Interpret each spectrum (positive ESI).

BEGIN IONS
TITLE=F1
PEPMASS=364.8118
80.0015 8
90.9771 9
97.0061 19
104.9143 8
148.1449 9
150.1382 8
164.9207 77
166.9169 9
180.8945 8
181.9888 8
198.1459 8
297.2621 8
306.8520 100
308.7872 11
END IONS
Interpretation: Likely inorganic or metal-containing ion. It comes off at 33.4 min. Collision energy 27.5.

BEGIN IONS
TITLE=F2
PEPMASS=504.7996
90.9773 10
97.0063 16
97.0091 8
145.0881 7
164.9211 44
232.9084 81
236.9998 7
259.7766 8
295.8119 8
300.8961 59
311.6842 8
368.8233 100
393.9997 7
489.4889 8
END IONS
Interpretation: Likely inorganic or metal-containing ion. The spectrum may be mixed. It comes off at 33.3 min. Collision energy 27.5.

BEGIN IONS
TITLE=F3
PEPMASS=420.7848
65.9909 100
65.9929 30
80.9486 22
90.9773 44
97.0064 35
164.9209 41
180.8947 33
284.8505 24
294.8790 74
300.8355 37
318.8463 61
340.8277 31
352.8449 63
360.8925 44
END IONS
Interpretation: Likely inorganic or metal-containing ion. The spectrum may be mixed. It comes off at 33.6 min. Collision energy 27.5.

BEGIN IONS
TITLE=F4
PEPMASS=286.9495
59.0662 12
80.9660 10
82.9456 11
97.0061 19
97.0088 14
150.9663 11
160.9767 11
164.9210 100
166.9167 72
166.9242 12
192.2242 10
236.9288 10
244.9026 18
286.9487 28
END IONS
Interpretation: Likely inorganic or metal-containing ion. The spectrum may be mixed. It comes off at 33.4 min. Collision energy 27.5.

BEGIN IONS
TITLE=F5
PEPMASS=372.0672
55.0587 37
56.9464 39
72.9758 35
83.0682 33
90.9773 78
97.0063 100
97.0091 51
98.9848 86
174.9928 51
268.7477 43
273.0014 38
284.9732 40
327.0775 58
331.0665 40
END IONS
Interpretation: Likely inorganic or metal-containing ion. This scan alone may not settle the call. It comes off at 33.3 min. Collision energy 27.5.

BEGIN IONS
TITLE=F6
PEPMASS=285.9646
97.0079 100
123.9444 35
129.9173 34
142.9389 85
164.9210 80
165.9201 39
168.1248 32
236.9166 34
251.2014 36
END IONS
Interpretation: Likely inorganic or metal-containing ion. This scan alone may not settle the call. The spectrum may be mixed. It comes off at 33.6 min. Collision energy 27.5.

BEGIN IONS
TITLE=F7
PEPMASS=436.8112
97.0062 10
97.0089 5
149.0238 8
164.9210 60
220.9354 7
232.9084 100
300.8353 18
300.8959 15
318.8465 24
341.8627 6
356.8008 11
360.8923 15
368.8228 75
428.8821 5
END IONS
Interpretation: Likely inorganic or metal-containing ion. The spectrum may be mixed. It comes off at 33.6 min. Collision energy 27.5.

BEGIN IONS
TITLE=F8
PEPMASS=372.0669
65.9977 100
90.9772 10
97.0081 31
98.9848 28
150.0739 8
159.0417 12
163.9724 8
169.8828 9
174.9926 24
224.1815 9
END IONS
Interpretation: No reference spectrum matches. Candidate ion formulas, none certain: C15H19NO6PS+ (69% of fragment height). The spectrum may be mixed. It comes off at 33.7 min. Collision energy 27.5.

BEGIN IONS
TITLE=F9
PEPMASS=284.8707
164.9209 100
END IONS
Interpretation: Likely inorganic or metal-containing ion. It comes off at 33.3 min. Collision energy 27.5.

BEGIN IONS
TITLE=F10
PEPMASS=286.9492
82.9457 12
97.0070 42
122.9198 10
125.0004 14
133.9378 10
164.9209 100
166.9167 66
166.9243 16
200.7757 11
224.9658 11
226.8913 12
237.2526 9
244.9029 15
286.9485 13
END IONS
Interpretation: Likely inorganic or metal-containing ion. The spectrum may be mixed. It comes off at 33.7 min. Collision energy 27.5.

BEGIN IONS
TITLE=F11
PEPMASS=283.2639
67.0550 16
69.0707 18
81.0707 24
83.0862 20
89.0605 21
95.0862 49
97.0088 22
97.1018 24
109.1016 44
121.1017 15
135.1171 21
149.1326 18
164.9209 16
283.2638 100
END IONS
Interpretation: Likely formula C18H34O2 ([M+H]+, ion C18H35O2+). It comes off at 33.6 min. Collision energy 27.5.
Fragment ions: 67.0550 = C5H7+; 69.0707 = C5H9+; 81.0707 = C6H9+; 83.0862 = C6H11+; 95.0862 = C7H11+; 97.1018 = C7H13+; 109.1016 = C8H13+; 121.1017 = C9H13+; 135.1171 = C10H15+; 149.1326 = C11H17+; 283.2638 = C18H35O2+ (precursor)

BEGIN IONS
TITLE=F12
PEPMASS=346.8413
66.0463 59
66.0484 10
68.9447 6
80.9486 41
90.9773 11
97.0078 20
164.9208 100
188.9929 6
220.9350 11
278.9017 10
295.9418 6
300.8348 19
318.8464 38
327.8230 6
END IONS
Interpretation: Likely inorganic or metal-containing ion. It comes off at 33.6 min. Collision energy 27.5.

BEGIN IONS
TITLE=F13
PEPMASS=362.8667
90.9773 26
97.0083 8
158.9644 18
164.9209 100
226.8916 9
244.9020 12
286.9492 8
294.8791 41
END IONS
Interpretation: Likely inorganic or metal-containing ion. It comes off at 33.6 min. Collision energy 27.5.

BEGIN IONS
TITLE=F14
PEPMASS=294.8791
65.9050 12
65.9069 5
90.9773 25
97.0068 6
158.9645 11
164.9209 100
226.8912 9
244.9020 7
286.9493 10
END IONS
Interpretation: Likely inorganic or metal-containing ion. It comes off at 33.6 min. Collision energy 27.5.

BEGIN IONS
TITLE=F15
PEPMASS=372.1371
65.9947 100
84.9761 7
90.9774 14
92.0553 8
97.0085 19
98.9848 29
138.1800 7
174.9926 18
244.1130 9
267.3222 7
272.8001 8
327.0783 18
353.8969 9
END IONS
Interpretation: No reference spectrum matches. Candidate ion formulas, none certain: C20H23NO4P+ (44% of fragment height). The spectrum may be mixed. It comes off at 33.5 min. Collision energy 27.5.

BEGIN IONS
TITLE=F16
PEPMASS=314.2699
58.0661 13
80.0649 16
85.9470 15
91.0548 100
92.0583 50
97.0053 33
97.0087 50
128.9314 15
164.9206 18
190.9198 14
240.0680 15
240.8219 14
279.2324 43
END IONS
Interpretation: Best ion formula, uncertain: C18H36NO3+. This scan alone may not settle the call. Much of the strong signal is not assigned to this ion. The spectrum may be mixed. It comes off at 33.5 min. Collision energy 27.5.

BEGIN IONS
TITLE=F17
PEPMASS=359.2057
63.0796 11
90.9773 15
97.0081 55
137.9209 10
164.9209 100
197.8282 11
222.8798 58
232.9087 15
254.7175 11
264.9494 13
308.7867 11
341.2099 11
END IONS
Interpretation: Best ion formula, uncertain: C21H28NO4+. What was isolated is the M+1 isotope of that ion. The spectrum may be mixed. It comes off at 33.4 min. Collision energy 27.5.

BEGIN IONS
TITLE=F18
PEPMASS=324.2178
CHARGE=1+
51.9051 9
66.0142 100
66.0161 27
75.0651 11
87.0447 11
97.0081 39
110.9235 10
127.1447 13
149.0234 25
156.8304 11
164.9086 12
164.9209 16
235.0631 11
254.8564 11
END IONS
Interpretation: The ion is C18H30NO4+. This scan alone may not settle the call. Much of the strong signal is not assigned to this ion. It comes off at 33.6 min. Collision energy 27.5.

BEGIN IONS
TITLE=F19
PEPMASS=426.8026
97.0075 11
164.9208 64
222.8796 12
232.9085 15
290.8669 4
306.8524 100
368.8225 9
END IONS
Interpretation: Likely inorganic or metal-containing ion. It comes off at 33.3 min. Collision energy 27.5.

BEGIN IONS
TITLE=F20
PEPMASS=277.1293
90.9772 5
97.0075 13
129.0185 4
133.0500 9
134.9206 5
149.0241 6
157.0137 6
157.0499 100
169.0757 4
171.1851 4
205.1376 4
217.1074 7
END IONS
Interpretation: [M+H]+ of C12H20O7, probably Triethyl citrate, CCOC(=O)CC(O)(CC(=O)OCC)C(=O)OCC. Class: Carboxylic acids and derivatives. It comes off at 33.3 min. Collision energy 27.5.
Ranked candidates for C12H20O7 [M+H]+: Triethyl citrate, CCOC(=O)CC(O)(CC(=O)OCC)C(=O)OCC 84%; other 16%
Fragment ions: 129.0185 = C5H5O4+; 133.0500 = C5H9O4+; 149.0241 = C8H5O3+; 157.0499 = C7H9O4+; 217.1074 = C10H17O5+ (C2H4O2 lost)

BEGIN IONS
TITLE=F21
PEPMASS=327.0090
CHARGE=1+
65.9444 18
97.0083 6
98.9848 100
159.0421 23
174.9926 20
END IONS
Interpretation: Best ion formula, uncertain: C9H19Cl3O4P+. It comes off at 33.5 min. Collision energy 27.5.

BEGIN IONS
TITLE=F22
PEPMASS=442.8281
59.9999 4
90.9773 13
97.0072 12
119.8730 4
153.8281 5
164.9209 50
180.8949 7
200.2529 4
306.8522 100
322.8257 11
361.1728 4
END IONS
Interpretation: Likely inorganic or metal-containing ion. It comes off at 33.6 min. Collision energy 27.5.

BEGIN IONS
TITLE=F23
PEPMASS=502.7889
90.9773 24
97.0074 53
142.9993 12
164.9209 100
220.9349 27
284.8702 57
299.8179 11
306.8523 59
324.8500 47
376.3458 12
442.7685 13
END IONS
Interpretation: Likely inorganic or metal-containing ion. It comes off at 33.5 min. Collision energy 27.5.

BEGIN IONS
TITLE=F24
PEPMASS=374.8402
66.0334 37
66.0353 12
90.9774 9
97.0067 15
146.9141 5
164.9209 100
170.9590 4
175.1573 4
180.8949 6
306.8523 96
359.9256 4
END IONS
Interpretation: Likely inorganic or metal-containing ion. It comes off at 33.7 min. Collision energy 27.5.

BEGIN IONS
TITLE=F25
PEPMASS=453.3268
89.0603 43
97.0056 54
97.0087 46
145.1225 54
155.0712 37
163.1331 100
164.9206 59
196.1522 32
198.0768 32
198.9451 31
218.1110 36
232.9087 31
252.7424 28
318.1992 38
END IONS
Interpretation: Best ion formula, uncertain: C22H46NO8+. What was isolated is the M+1 isotope of that ion. It comes off at 33.6 min. Collision energy 27.5.

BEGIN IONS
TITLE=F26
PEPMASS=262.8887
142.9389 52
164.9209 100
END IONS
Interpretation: Likely inorganic or metal-containing ion. It comes off at 33.6 min. Collision energy 27.5.

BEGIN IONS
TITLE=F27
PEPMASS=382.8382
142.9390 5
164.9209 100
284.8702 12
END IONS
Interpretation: Likely inorganic or metal-containing ion. It comes off at 33.5 min. Collision energy 27.5.

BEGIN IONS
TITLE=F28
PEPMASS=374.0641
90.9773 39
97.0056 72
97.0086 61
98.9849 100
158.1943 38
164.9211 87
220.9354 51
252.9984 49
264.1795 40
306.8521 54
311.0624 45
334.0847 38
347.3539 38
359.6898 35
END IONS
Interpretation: Likely inorganic or metal-containing ion. This scan alone may not settle the call. It comes off at 33.5 min. Collision energy 27.5.

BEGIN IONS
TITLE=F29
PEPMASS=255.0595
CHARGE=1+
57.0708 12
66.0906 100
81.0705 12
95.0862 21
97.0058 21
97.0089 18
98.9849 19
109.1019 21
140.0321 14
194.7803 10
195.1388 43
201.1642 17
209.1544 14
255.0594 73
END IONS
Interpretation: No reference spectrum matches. No formula scored well. The spectrum may be mixed. It comes off at 33.6 min. Collision energy 27.5.

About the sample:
Acquired on: Thermo Q Exactive Orbitrap
Sample: method: ACN phase; reversed phase C18; positive mode; run type: blank
Study: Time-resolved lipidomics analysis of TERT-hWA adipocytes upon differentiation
